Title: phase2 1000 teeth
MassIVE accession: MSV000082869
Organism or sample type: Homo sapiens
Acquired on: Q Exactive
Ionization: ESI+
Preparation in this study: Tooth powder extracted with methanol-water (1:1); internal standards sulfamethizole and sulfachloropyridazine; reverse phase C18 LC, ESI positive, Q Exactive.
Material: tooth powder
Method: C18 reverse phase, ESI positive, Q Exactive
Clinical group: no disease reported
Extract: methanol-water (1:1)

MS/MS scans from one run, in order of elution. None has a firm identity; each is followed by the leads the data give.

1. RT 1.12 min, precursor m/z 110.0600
strong (>30%): 110.0601 [C6H8NO+ (precursor)]
medium (5-30%): 82.0653 [C5H8N+] 87.0041
weak (<5%): 77.9989 80.0496 [C5H6N+] 83.0493 [C5H7O+] 92.0494 [C6H6N+] 93.0336 [C6H5O+] 96.0093
Tentative composition C6H8NO+. Estimated probability 0.89.

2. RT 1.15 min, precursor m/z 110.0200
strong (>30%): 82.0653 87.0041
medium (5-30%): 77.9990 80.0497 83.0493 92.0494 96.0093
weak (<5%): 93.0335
Probably not a sample metabolite as such: magnesium adduct ion, MgC2H4N3O+. A better scan would help confirm this. Estimated probability 0.90.

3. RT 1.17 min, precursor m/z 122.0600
strong (>30%): 79.0180 [C5H3O+] 88.0232 122.0600 [C7H8NO+ (precursor)]
medium (5-30%): 79.0543 [C6H7+] 104.0494 [C7H6N+] 105.0334 [C7H5O+] 105.0698
weak (<5%): 94.0397 94.0651 [C6H8N+] 97.0286
Tentatively Benzamide, NC(=O)c1ccccc1 (C7H7NO, [M+H]+). Estimated probability 0.52.
Possible structures for C7H7NO [M+H]+ (probability): Benzamide, NC(=O)c1ccccc1 (0.52); 4-azatricyclo[3.3.0.02,8]oct-6-en-3-one, O=C1NC2C=CC3C1C23 (0.06); 2-methylidene-6-azabicyclo[3.2.0]hept-3-en-7-one, C=C1C=CC2NC(=O)C12 (in silico) (0.04); not listed (0.38)

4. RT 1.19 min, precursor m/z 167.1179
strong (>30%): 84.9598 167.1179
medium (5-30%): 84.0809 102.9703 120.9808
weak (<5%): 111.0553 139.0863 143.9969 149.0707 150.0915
Tentative composition C9H15N2O+. This ion alone may not settle the call.

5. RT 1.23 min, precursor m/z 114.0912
strong (>30%): 114.0913 [C6H12NO+ (precursor)]
medium (5-30%): 83.0492 [C5H7O+] 86.0601 [C4H8NO+] 90.9476
weak (<5%): 79.0545 [C6H7+] 91.0573 96.0807 [C6H10N+] 97.0283 97.0647 [C6H9O+] 108.9582
The ion is C6H12NO+. Estimated probability 1.00.

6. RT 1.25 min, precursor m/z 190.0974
strong (>30%): 120.0808 [C8H10N+] 190.0973 [C10H12N3O+ (precursor)]
medium (5-30%): 121.0841 162.1023 [C9H12N3+]
weak (<5%): 91.0541 95.0605 123.0916 162.0547 173.0701 173.1074
Likely formula C10H11N3O ([M+H]+, ion C10H12N3O+). A better scan would help confirm this. Estimated probability 0.90.
Possible structures for C10H11N3O [M+H]+ (probability): 2-amino-4-benzyl-1,4-dihydroimidazol-5-one, NC1=NC(Cc2ccccc2)C(=O)N1 (0.12); not listed (0.88)

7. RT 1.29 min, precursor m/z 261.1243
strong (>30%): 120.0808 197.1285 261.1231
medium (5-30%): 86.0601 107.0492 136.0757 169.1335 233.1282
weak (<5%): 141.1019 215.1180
Likely formula C14H16N2O3 ([M+H]+, ion C14H17N2O3+).

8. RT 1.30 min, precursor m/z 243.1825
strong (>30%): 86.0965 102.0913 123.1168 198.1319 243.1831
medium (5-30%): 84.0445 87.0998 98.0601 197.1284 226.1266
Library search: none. No confident formula. By mass alone: 123.1168 C9H15+, 86.0965 C5H12N+, 84.0445 C4H6NO+. Commonly read as 86.0965 (leucine or isoleucine immonium), 84.0445 (glutamate or glutamine fragment), though other structures fit.

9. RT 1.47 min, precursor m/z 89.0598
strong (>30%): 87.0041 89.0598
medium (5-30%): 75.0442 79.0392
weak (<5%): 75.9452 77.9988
Likely formula C4H8O2 ([M+H]+, ion C4H9O2+).

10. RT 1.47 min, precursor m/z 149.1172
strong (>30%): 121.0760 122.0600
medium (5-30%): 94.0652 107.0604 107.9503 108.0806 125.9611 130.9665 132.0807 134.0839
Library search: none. No confident formula.

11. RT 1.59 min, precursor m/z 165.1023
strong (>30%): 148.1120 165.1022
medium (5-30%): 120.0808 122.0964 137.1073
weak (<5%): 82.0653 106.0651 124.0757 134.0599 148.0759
The ion is C9H13N2O+.

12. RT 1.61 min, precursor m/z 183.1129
strong (>30%): 84.0445 [C4H6NO+] 86.0965 [C5H12N+] 113.9636 183.1126 [C9H15N2O2+ (precursor)]
medium (5-30%): 90.9477 124.0757 [C7H10NO+] 131.9741 138.0914 [C8H12NO+] 155.1178 [C8H15N2O+] 159.9691
Tentative composition C9H15N2O2+. Estimated probability 0.59.

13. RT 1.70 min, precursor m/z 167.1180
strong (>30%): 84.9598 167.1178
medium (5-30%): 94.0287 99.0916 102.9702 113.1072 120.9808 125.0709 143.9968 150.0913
Tentative composition C9H15N2O+. A better scan would help confirm this.

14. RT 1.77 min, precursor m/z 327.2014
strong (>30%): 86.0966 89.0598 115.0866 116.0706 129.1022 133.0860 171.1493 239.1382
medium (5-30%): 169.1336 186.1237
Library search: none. Tentative formulas, best first: C15H27N4O4+, score 0.75. Top candidate: [M+H]+ of C15H26N4O4. Under C15H27N4O4+: peaks explained: 239.1382 C12H19N2O3+, 186.1237 C8H16N3O2+, 171.1493 C9H19N2O+, 169.1336 C9H17N2O+, 129.1022 C6H13N2O+, 116.0706 C5H10NO2+, 115.0866 C5H11N2O+, 86.0966 C5H12N+.

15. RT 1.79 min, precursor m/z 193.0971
strong (>30%): 82.0653 [C5H8N+] 144.0655 193.0967 [C10H13N2O2+ (precursor)]
medium (5-30%): 94.0287 [C5H4NO+] 98.0601 [C5H8NO+] 126.0550 [C6H8NO2+] 165.1021 [C9H13N2O+] 165.1384 175.0859 [C10H11N2O+] 176.1064
Tentative composition C10H13N2O2+. Estimated probability 0.87.

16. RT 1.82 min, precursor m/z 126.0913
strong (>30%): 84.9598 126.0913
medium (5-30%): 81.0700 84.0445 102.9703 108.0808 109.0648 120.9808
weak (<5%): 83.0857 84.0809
The ion is C7H12NO+.

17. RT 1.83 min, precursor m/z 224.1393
strong (>30%): 163.1230 [C10H15N2+] 224.1397 [C11H18N3O2+ (precursor)]
medium (5-30%): 111.0916 [C6H11N2+] 155.0815 [C7H11N2O2+] 180.1494 [C10H18N3+]
weak (<5%): 84.0809 94.0650 135.0915 179.1179 207.1132
Likely formula C11H17N3O2 ([M+H]+, ion C11H18N3O2+). A better scan would help confirm this. Estimated probability 0.76.

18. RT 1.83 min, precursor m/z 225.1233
strong (>30%): 225.1234 [C11H17N2O3+ (precursor)]
medium (5-30%): 86.0965 [C5H12N+] 153.1023 [C8H13N2O+] 164.1266 179.1179 [C10H15N2O+]
weak (<5%): 84.0445 [C4H6NO+] 110.0964 [C7H12N+] 181.1535 197.1285 [C10H17N2O2+] 207.1128 [C11H15N2O2+]
Tentative composition C11H17N2O3+. Estimated probability 0.78.

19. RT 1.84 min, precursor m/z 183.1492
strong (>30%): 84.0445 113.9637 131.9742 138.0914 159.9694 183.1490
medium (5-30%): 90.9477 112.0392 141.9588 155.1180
The ion is C10H19N2O+. A better scan would help confirm this.

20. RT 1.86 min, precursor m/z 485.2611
strong (>30%): 86.0965 [C5H12N+] 132.1019 [C6H14NO2+] 197.1283 [C10H17N2O2+] 243.1338 [C11H19N2O4+]
medium (5-30%): 84.0445 [C4H6NO+] 86.0601 [C4H8NO+] 102.0913 [C5H12NO+] 171.0764 [C7H11N2O3+] 225.1231 [C11H17N2O3+] 485.2619 [C22H37N4O8+ (precursor)]
Tentative composition C22H37N4O8+. Likely class: Carboxylic acids and derivatives. Estimated probability 0.90.

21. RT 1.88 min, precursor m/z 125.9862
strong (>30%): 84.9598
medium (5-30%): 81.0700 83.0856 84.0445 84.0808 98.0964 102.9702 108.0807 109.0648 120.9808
Probably not a sample metabolite as such: calcium adduct ion, CaC3H4NO2+. A better scan would help confirm this. Estimated probability 0.88.

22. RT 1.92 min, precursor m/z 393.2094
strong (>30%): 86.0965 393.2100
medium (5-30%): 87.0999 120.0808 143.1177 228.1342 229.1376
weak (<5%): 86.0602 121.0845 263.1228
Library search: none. No confident formula. By mass alone: 120.0808 C8H10N+, 86.0965 C5H12N+, 86.0602 C4H8NO+. Commonly read as 120.0808 (phenylalanine immonium), 86.0965 (leucine or isoleucine immonium), though other structures fit.

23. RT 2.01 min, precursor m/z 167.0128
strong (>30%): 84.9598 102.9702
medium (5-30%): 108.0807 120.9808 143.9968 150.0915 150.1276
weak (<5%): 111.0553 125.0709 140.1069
Reads as inorganic or metal-containing ion. Estimated probability 0.80.

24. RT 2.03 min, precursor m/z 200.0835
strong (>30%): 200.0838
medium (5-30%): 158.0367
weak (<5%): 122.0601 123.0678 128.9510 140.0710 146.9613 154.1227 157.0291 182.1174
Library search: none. No confident formula. Neutral losses: C3H6 to 158.0367. By mass alone: 122.0601 C7H8NO+.

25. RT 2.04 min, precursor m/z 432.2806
strong (>30%): 86.0965 89.0597 [C4H9O2+] 133.0859 [C6H13O3+]
medium (5-30%): 86.0601 110.0712 115.0864 120.0807 177.1128 [C8H17O4+] 199.1803 415.2545 [C18H39O10+]
Tentative composition C18H42NO10+. Estimated probability 0.82.

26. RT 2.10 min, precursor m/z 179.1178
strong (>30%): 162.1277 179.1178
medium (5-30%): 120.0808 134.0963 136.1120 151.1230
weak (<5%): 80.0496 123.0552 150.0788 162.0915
The ion is C10H15N2O+.

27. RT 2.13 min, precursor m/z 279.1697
strong (>30%): 86.0965 [C5H12N+] 120.0808 [C8H10N+]
medium (5-30%): 149.0232 [C8H5O3+] 166.0861 [C9H12NO2+]
weak (<5%): 84.0809 123.1164 171.1253 202.1073 233.1654 261.1609
[M+H]+ of C15H22N2O3; a weak lead is H-Leu-Phe-OH, CC(C)CC(N)C(=O)NC(Cc1ccccc1)C(=O)O or something close to it. Likely class: Carboxylic acids and derivatives. Estimated probability 0.52.
Possible structures for C15H22N2O3 [M+H]+ (probability): H-Leu-Phe-OH, CC(C)CC(N)C(=O)NC(Cc1ccccc1)C(=O)O (0.52); H-Ile-Phe, CCC(C)C(N)C(=O)NC(Cc1ccccc1)C(=O)O (0.06); not listed (0.42)

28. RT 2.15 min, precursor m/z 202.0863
strong (>30%): 120.0808 [C8H10N+] 124.0394 [C6H6NO2+] 202.0852 [C12H12NO2+ (precursor)]
medium (5-30%): 96.0443 [C5H6NO+] 135.0916 142.0500 167.1065 174.0907 [C11H12NO+] 185.1175
weak (<5%): 107.0602
Tentative composition C12H12NO2+. Estimated probability 0.65.

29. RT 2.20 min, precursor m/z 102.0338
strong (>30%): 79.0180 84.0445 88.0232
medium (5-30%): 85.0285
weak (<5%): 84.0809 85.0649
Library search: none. No confident formula.

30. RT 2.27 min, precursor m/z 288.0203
strong (>30%): 108.0444 [C6H6NO+] 109.0478 156.0114 [C6H6NO2S+] 157.0150 288.0202 [C10H11ClN3O3S+ (precursor)]
medium (5-30%): 158.0068 159.0104 [C6H7O3S+]
weak (<5%): 92.0493 [C6H6N+] 93.0527 132.0137
Likely Cc1onc(NS(=O)(=O)c2ccc(N)cc2)c1Cl (C10H10ClN3O3S, [M+H]+). Estimated probability 0.73.
Possible structures for C10H10ClN3O3S [M+H]+ (probability): Cc1onc(NS(=O)(=O)c2ccc(N)cc2)c1Cl (0.73); not listed (0.27)

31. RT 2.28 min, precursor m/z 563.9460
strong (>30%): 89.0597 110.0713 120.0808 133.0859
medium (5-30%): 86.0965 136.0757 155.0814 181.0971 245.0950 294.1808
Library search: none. No confident formula. By mass alone: 120.0808 C8H10N+, 89.0597 C4H9O2+, 86.0965 C5H12N+. Commonly read as 120.0808 (phenylalanine immonium), 89.0597 (polyethylene glycol unit), 86.0965 (leucine or isoleucine immonium), though other structures fit.

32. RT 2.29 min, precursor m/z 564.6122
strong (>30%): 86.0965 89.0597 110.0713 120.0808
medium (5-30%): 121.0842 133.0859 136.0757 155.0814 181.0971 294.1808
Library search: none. No confident formula. By mass alone: 120.0808 C8H10N+, 89.0597 C4H9O2+, 86.0965 C5H12N+. Commonly read as 120.0808 (phenylalanine immonium), 89.0597 (polyethylene glycol unit), 86.0965 (leucine or isoleucine immonium), though other structures fit.

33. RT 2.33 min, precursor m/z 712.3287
strong (>30%): 136.0757 [C8H10NO+]
medium (5-30%): 86.0602 [C4H8NO+] 86.0965 [C5H12N+] 171.0764 [C7H11N2O3+] 223.1080 [C11H15N2O3+] 312.1552 429.2144 [C22H29N4O5+] 447.2234 475.2179 [C23H31N4O7+] 532.2397 [C25H34N5O8+]
Likely formula C34H45N7O10 ([M+H]+, ion C34H46N7O10+). Estimated probability 0.87.
Possible structures for C34H45N7O10 [M+H]+ (probability): CC(C)CC(NC(=O)C1CCC(=O)N1)C(=O)NC(CO)C(=O)NC(Cc1ccc(O)cc1)C(=O)NCC(=O)NC(Cc1ccc(O)cc1)C(N)=O (in silico) (0.11); CCC(C)C(NC(=O)C1CCC(=O)N1)C(=O)NC(CO)C(=O)NC(Cc1ccc(O)cc1)C(=O)NCC(=O)NC(Cc1ccc(O)cc1)C(N)=O (in silico) (0.03); not listed (0.86)

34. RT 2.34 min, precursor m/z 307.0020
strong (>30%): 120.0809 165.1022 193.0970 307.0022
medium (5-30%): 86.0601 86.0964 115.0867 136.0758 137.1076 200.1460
Tentative composition C10H9ClN4NaO2S+. This ion alone may not settle the call.
